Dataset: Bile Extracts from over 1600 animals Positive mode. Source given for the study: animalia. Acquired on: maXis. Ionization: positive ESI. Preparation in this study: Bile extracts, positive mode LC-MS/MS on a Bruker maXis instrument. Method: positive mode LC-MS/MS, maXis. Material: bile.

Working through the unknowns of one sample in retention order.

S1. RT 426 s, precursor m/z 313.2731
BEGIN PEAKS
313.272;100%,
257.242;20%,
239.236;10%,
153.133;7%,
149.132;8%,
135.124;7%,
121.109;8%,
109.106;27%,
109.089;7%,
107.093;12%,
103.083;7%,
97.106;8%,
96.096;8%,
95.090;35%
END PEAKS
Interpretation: The ion is C19H37O3+. This scan alone may not settle the call.

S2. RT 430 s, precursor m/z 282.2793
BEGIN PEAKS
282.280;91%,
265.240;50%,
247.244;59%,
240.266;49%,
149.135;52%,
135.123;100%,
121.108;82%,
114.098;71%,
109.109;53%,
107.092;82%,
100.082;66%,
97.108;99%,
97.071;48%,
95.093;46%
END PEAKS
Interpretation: The ion is C18H36NO+. This scan alone may not settle the call. Much of the strong signal is not assigned to this ion.

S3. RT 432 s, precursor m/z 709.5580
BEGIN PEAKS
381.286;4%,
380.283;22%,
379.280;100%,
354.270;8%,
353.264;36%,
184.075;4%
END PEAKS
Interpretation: Best ion formula, uncertain: C39H79N2NaO5P+. This ion alone may not settle the call.

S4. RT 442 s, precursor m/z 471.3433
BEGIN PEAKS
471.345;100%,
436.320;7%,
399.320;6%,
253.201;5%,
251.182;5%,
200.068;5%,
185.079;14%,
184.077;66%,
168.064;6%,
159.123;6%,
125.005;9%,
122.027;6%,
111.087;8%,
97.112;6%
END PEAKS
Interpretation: The ion is C30H47O4+. This scan alone may not settle the call.

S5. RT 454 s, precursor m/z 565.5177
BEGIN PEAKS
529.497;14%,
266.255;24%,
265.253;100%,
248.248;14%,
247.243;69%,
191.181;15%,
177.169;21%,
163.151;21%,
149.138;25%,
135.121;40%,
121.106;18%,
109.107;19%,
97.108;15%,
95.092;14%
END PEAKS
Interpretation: The ion is C36H69O4+. This scan alone may not settle the call. Much of the strong signal is not assigned to this ion.

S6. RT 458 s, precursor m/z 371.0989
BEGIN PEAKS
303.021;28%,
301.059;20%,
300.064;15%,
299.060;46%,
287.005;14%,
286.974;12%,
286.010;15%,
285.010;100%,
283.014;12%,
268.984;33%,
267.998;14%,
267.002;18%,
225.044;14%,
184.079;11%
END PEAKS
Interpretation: Likely siloxane background ion.

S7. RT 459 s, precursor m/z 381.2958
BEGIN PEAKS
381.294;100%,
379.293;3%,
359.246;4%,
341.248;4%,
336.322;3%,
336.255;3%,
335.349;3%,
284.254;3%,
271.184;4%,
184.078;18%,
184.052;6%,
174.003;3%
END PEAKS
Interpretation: The ion is C21H42NaO4+. This ion alone may not settle the call.

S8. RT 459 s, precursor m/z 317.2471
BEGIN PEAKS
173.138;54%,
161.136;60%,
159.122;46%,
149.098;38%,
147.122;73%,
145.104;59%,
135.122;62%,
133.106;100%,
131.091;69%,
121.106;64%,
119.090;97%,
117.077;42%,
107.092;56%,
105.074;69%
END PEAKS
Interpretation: Best ion formula, uncertain: C21H33O2+. Much of the strong signal is not assigned to this ion.

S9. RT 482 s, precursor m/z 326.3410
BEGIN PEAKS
326.340;100% [precursor],
297.296;1%,
264.264;2%,
257.266;12%,
256.264;54% [C16H34NO+ (loss of C5H10)],
251.042;1%,
236.236;8%,
236.208;1%,
184.075;11%,
172.174;2%,
158.161;3%,
152.071;2%,
125.007;3%,
102.098;4%
END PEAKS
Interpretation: The ion is C21H44NO+. This scan alone may not settle the call.

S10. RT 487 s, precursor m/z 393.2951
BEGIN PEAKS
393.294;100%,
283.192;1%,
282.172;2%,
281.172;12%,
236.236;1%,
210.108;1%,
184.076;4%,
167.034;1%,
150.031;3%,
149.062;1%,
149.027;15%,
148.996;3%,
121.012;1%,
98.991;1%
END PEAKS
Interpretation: Best ion formula, uncertain: C22H42NaO4+.

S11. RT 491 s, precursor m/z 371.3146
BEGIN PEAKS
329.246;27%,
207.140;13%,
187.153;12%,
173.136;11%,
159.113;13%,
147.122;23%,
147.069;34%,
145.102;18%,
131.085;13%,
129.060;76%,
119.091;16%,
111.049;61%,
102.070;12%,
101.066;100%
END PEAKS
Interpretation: Best ion formula, uncertain: C22H43O4+. This ion alone may not settle the call. Much of the strong signal is not assigned to this ion.

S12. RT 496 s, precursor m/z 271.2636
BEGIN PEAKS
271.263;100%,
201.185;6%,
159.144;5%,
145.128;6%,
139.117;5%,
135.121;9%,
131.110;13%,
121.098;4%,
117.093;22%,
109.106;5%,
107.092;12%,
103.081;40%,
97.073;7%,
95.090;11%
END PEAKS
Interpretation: The ion is C17H35O2+. This scan alone may not settle the call.

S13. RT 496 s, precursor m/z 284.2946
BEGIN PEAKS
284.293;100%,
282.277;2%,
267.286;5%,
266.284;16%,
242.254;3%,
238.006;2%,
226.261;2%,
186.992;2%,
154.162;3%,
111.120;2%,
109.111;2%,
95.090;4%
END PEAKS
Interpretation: C18H38NO+; most likely C18H37NO as [M+H]+. No structure assigned.

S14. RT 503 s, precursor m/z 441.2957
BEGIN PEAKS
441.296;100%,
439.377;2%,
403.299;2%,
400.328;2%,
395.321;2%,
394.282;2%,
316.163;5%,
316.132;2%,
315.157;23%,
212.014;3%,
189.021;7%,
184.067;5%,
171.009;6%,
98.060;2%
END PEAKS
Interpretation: The ion is C26H42NaO4+. This scan alone may not settle the call.

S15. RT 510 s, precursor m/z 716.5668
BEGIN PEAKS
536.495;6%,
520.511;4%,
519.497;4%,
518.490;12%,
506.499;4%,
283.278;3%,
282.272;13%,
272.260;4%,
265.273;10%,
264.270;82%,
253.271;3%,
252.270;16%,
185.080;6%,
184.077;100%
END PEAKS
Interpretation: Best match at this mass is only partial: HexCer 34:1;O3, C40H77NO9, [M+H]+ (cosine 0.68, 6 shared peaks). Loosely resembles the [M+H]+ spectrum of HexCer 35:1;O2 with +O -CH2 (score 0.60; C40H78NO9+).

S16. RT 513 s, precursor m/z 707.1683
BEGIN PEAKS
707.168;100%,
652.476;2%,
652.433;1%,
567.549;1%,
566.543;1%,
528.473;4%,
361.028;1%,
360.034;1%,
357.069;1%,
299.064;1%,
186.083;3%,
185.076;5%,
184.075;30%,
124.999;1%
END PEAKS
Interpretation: Likely siloxane background ion. This scan alone may not settle the call.

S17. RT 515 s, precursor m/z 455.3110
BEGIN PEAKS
455.313;100% [precursor],
413.267;2% [C24H38NaO4+ (loss of C3H6)],
413.233;3%,
331.323;2%,
330.186;4%,
329.169;14% [C18H26NaO4+],
316.159;5%,
315.157;16% [C17H24NaO4+],
189.021;4%,
187.041;2%,
184.078;2%,
171.003;4%,
109.108;2%,
105.079;2%
END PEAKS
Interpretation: C27H44NaO4+; most likely C27H44O4 as [M+Na]+. No structure assigned. This scan alone may not settle the call.
Ranked candidates for C27H44O4 [M+Na]+: 2-O-decyl 1-O-nonyl benzene-1,2-dicarboxylate, CCCCCCCCCCOC(=O)c1ccccc1C(=O)OCCCCCCCCC: 0.04; 2-O-(8-methylnonyl) 1-O-nonyl benzene-1,2-dicarboxylate, CCCCCCCCCOC(=O)c1ccccc1C(=O)OCCCCCCCC(C)C: 0.04; CC(C)CCCCCCCOC(=O)c1ccccc1C(=O)OCCCCCCC(C)C: 0.03; none of these: 0.89

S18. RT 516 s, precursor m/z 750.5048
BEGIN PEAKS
750.504;12% [precursor],
692.434;5%,
691.431;12% [C37H65NaO8P+ (loss of C3H9N)],
569.440;2%,
568.441;9%,
567.437;24%,
546.456;4%,
545.455;11%,
185.079;5%,
184.076;100%,
146.986;31%
END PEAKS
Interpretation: Best ion formula, uncertain: C40H74NNaO8P+.

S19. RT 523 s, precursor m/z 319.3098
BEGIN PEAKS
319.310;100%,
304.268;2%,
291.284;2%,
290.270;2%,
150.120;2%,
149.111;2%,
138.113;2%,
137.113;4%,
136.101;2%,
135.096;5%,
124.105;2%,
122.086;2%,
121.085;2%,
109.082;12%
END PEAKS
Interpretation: Best ion formula, uncertain: C21H39N2+. This scan alone may not settle the call.

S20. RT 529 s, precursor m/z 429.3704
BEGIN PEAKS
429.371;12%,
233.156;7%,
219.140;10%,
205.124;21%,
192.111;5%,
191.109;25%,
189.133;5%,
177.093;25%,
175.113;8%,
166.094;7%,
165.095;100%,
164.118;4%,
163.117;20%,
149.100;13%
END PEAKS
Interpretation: The ion is C29H49O2+. This scan alone may not settle the call. Much of the strong signal is not assigned to this ion.

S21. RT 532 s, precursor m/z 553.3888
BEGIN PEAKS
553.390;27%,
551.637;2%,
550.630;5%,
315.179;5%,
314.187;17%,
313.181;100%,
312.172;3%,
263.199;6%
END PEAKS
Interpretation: C30H58NaO5S+; most likely C30H58O5S as [M+Na]+. No structure assigned.
Ranked candidates for C30H58O5S [M+Na]+: Didodecyl 3,3'-sulphinylbispropionate, CCCCCCCCCCCCOC(=O)CC[S+]([O-])CCC(=O)OCCCCCCCCCCCC: 0.37; none of these: 0.63

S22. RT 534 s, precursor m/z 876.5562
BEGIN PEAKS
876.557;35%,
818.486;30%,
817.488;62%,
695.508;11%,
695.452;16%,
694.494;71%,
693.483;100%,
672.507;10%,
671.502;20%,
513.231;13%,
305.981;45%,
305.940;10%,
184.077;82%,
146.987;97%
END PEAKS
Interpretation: C50H80NNaO8P+; most likely C50H80NO8P as [M+Na]+. No structure assigned. Likely class: Glycerophospholipids.

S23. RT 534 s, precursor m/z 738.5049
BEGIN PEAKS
738.502;12% [precursor],
679.433;15% [C38H64O8P+ (loss of C3H9N)],
555.436;14%,
533.450;9%,
532.461;11%,
359.031;16%,
344.972;8%,
299.059;30%,
239.097;13%,
225.050;10% [C7H14O6P+],
184.077;100%,
167.059;9%,
158.967;11%,
146.984;28% [C4H4O4P+]
END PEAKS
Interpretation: Best ion formula, uncertain: C41H73NO8P+. Likely class: Glycerophospholipids.

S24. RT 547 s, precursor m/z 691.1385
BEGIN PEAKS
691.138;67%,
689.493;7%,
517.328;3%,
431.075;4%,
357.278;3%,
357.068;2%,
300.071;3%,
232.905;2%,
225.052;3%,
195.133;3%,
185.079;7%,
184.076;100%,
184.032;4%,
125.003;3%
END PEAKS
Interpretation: Likely inorganic or metal-containing ion. This scan alone may not settle the call.

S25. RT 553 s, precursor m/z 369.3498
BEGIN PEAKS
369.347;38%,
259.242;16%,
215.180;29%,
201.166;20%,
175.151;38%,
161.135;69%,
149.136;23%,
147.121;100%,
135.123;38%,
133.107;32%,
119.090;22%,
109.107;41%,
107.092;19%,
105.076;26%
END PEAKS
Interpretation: Best ion formula, uncertain: C27H45+. Much of the strong signal is not assigned to this ion.

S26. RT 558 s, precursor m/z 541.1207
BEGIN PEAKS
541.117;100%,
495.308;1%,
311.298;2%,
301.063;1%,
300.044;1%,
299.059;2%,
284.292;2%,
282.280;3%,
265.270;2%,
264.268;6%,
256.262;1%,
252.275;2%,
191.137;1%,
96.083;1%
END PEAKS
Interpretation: Likely siloxane background ion. This scan alone may not settle the call.

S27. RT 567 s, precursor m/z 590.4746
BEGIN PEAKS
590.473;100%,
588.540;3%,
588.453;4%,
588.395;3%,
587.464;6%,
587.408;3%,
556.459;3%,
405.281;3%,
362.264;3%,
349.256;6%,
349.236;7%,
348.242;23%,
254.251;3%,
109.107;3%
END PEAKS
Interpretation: The ion is C34H65NNaO5+. This scan alone may not settle the call.

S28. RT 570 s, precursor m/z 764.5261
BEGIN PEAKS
706.452;5%,
623.514;3%,
582.458;4%,
581.447;7%,
560.505;4%,
559.465;6%,
355.071;4%,
226.958;5%,
185.080;6%,
185.055;4%,
184.076;100%,
184.015;3%,
158.968;4% [CH4O7P+],
146.984;25% [C4H4O4P+]
END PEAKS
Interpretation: Best ion formula, uncertain: C43H75NO8P+. Likely class: Glycerophospholipids.

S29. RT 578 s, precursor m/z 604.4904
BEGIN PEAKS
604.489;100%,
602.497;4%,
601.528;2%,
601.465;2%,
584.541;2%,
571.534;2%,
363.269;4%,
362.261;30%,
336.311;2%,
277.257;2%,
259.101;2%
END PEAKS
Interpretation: Best ion formula, uncertain: C35H67NNaO5+. This ion alone may not settle the call.
